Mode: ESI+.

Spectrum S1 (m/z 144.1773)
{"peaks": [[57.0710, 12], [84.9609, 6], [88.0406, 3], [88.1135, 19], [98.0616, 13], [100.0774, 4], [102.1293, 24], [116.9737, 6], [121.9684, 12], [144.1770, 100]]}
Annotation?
Losses from the precursor: C3H6 to 102.1293, C4H8 to 88.1135. It comes off at 3.4 min.

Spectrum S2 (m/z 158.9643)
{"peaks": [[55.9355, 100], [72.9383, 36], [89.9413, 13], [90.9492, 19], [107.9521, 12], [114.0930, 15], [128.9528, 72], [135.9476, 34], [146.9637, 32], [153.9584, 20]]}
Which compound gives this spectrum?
Likely inorganic or metal-containing ion. It comes off at 3.4 min.

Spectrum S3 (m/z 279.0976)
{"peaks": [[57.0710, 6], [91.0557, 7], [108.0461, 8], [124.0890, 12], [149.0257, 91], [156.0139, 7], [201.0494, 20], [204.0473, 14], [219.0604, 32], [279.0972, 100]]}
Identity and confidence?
Best ion formula, uncertain: C13H15N2O5+. The call may need more than this one scan. It comes off at 3.4 min.

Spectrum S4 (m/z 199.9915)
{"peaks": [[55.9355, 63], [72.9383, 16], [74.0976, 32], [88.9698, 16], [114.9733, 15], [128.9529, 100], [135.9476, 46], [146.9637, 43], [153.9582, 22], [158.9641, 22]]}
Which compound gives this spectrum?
Likely inorganic or metal-containing ion. It comes off at 3.4 min.

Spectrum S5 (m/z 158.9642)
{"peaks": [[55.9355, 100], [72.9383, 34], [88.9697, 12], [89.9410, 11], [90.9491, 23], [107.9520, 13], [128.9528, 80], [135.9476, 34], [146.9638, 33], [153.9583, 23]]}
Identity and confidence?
Likely inorganic or metal-containing ion. It comes off at 3.4 min.

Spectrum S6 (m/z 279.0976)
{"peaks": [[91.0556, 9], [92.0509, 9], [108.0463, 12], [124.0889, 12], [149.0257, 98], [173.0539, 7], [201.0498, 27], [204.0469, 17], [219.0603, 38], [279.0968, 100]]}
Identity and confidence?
Best ion formula, uncertain: C13H15N2O5+. The call may need more than this one scan. It comes off at 3.5 min.

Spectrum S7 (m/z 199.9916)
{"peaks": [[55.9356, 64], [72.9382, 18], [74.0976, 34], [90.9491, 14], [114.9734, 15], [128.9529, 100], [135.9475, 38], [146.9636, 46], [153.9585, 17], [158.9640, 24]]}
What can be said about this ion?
Likely inorganic or metal-containing ion. It comes off at 3.5 min.

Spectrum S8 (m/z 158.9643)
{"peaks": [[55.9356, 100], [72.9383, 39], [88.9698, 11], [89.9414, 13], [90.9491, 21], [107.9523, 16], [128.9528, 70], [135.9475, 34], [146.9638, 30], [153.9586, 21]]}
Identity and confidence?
Likely inorganic or metal-containing ion. It comes off at 3.5 min.

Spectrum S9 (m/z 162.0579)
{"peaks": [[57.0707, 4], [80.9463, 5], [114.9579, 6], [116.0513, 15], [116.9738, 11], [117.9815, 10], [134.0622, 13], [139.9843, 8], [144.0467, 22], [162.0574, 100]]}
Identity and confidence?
Losses from the precursor: H2O to 144.0467, CO to 134.0622, CH2O2 to 116.0513. It comes off at 3.5 min.

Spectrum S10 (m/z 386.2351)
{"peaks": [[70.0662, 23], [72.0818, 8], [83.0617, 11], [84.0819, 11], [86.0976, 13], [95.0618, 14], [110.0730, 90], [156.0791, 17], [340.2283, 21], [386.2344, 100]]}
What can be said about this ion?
Losses from the precursor: CH2O2 to 340.2283. It comes off at 3.5 min.

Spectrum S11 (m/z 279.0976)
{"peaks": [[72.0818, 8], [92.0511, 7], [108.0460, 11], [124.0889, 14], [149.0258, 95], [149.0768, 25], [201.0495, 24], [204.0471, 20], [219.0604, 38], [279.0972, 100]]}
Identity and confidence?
Best ion formula, uncertain: C13H15N2O5+. The call may need more than this one scan. It comes off at 3.5 min.

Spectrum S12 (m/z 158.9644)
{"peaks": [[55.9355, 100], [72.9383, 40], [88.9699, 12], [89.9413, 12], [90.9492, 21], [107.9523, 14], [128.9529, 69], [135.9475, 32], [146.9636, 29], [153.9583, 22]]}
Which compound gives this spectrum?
Likely inorganic or metal-containing ion. It comes off at 3.6 min.

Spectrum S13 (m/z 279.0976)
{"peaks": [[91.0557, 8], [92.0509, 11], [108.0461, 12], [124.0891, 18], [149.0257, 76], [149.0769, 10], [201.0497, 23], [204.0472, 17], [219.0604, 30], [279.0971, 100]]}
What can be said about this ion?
Best ion formula, uncertain: C13H15N2O5+. The call may need more than this one scan. It comes off at 3.6 min.

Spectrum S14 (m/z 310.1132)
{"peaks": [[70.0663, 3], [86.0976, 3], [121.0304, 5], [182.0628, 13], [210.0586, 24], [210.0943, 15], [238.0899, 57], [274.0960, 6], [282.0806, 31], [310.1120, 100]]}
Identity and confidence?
Fragment formulas: 238.0899 C12H16NO2S+, 210.0943 C11H16NOS+, 210.0586 C10H12NO2S+, 182.0628 C9H12NOS+. Best ion formula, uncertain: C15H20NO4S+. It comes off at 3.6 min.

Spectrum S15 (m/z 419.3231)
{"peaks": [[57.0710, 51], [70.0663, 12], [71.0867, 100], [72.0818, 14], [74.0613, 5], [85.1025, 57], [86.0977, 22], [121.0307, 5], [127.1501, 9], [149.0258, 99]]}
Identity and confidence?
Best ion formula, uncertain: C20H43N4O5+. This ion alone may not settle the call. It comes off at 3.6 min.

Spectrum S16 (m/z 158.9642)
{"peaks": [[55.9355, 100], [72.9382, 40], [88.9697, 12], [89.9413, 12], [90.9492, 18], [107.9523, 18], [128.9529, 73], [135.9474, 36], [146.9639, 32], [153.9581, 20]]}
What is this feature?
Likely inorganic or metal-containing ion. It comes off at 3.7 min.

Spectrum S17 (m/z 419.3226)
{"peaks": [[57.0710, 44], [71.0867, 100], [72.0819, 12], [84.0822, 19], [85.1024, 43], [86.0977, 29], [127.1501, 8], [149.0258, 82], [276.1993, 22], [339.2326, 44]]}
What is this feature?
Best ion formula, uncertain: C20H43N4O5+. This ion alone may not settle the call. It comes off at 3.7 min.

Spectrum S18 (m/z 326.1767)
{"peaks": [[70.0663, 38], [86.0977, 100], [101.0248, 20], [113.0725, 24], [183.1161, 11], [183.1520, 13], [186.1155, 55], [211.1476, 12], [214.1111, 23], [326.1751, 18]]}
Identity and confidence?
Best ion formula, uncertain: C20H24NO3+. This scan alone may not settle the call. It comes off at 3.7 min.

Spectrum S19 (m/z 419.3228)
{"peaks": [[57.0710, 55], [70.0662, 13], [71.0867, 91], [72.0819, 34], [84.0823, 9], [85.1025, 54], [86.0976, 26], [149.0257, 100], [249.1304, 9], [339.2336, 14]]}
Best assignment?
Best ion formula, uncertain: C20H43N4O5+. This ion alone may not settle the call. It comes off at 3.8 min.

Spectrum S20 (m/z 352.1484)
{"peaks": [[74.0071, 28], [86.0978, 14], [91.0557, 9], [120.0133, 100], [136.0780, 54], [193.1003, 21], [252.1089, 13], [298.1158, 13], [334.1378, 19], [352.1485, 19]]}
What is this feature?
Losses from the precursor: H2O to 334.1378, 3 H2O to 298.1158. It comes off at 3.8 min.

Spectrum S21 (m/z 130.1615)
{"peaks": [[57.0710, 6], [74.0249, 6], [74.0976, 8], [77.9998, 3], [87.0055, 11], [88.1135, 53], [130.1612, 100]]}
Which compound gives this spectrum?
Losses from the precursor: C3H6 to 88.1135, C4H8 to 74.0976. It comes off at 3.9 min.

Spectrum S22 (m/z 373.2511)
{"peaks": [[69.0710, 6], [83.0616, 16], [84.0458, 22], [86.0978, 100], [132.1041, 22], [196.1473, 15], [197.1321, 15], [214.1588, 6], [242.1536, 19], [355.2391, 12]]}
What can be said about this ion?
Main product ions: 355.2391 C22H31N2O2+, 242.1536 C16H20NO+, 214.1588 C15H20N+, 197.1321 C15H17+. Best ion formula, uncertain: C22H33N2O3+. It comes off at 4.1 min.

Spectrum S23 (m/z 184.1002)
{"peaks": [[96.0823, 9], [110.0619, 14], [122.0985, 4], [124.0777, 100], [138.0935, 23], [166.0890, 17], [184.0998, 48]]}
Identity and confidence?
Losses from the precursor: H2O to 166.0890, CH2O2 to 138.0935, C2H4O2 to 124.0777. It comes off at 4.1 min.

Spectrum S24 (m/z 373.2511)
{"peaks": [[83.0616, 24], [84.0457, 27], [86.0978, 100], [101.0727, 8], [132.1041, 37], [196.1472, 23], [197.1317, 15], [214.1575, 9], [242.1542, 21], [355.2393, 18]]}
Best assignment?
Fragment formulas: 242.1542 C16H20NO+, 197.1317 C15H17+. Best ion formula, uncertain: C22H33N2O3+. It comes off at 4.1 min.

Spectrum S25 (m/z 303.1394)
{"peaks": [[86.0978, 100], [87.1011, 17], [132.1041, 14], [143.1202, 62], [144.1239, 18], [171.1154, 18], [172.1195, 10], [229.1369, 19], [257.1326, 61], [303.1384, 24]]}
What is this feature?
Losses from the precursor: CH2O2 to 257.1326. By mass alone: 172.1195 C6H14N5O+. It comes off at 4.2 min.

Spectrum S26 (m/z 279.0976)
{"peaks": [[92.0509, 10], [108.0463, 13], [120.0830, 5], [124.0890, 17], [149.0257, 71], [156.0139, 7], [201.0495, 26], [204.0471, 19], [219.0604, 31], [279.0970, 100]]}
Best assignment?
Best ion formula, uncertain: C13H15N2O5+. The call may need more than this one scan. It comes off at 4.3 min.

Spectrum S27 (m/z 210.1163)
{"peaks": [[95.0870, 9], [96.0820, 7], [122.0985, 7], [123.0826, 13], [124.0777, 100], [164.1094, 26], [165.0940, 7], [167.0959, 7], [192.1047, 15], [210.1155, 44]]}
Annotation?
Losses from the precursor: H2O to 192.1047, CH2O2 to 164.1094. It comes off at 4.3 min.

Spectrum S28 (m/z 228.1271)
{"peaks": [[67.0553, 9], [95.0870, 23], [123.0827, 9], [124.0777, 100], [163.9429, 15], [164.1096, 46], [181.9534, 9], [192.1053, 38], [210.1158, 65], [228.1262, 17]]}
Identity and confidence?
Losses from the precursor: H2O to 210.1158, 2 H2O to 192.1053. It comes off at 4.3 min.

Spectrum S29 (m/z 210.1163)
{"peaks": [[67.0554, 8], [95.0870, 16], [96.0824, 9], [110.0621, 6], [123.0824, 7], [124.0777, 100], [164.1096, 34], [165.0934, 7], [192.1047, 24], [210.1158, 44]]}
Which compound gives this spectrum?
Losses from the precursor: H2O to 192.1047, CH2O2 to 164.1096. It comes off at 4.4 min.

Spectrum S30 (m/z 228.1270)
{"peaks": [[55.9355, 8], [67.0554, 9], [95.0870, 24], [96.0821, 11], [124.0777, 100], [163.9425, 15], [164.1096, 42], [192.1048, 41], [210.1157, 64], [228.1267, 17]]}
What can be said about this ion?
Losses from the precursor: H2O to 210.1157, 2 H2O to 192.1048, CH2O2 + H2O to 164.1096. It comes off at 4.4 min.

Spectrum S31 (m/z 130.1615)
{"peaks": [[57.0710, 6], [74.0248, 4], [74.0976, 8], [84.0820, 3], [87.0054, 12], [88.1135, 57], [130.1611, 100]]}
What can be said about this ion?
Losses from the precursor: C3H6 to 88.1135, C4H8 to 74.0976. It comes off at 4.4 min.

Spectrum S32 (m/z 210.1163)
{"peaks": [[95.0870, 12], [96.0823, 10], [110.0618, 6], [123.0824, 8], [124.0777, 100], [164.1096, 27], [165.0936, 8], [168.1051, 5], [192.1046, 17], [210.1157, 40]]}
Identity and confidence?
Losses from the precursor: H2O to 192.1046, CH2O2 to 164.1096. It comes off at 4.4 min.

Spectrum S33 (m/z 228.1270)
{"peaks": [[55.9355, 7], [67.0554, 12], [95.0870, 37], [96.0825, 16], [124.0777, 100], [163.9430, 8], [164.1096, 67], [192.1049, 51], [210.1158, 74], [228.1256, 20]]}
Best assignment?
Losses from the precursor: H2O to 210.1158, 2 H2O to 192.1049, CH2O2 + H2O to 164.1096. It comes off at 4.4 min.

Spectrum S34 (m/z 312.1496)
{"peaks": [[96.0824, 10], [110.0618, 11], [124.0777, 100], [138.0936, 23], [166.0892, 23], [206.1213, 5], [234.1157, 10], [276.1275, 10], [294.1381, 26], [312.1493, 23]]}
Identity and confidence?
Losses from the precursor: H2O to 294.1381, 2 H2O to 276.1275. It comes off at 4.5 min.

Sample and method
Organism: Mus musculus
MS platform: Q Exactive
Data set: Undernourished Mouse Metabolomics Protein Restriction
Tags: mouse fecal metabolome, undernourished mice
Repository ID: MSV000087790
